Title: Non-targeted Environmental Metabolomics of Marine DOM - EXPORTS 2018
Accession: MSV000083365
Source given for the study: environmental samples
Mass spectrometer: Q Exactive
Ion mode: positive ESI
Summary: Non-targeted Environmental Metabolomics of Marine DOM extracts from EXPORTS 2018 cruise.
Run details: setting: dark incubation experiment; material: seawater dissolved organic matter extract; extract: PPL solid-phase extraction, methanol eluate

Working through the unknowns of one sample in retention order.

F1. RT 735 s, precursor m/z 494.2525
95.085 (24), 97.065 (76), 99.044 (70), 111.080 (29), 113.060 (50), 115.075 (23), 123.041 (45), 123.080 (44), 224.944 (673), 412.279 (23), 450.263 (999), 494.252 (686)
Losses from the precursor: CO2 to 450.263. Low-mass fragments fit 113.060 C6H9O2+, 99.044 C5H7O2+, 97.065 C6H9O+. Formula: undetermined. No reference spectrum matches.

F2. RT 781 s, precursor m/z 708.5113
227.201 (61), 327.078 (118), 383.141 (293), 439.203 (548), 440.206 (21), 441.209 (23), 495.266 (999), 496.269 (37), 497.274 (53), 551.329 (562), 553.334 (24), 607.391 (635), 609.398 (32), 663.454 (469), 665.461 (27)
Losses from the precursor: C2H7N to 663.454. Candidate ion formulas, none certain: C44H71NO4P+, score 0.09. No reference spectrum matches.

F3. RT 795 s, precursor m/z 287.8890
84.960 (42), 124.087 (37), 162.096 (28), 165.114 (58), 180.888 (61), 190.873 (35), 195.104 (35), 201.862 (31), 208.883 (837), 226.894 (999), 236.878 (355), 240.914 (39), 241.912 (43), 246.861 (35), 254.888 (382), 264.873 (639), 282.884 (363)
Reads as inorganic or metal-containing ion. Estimated probability 0.80.
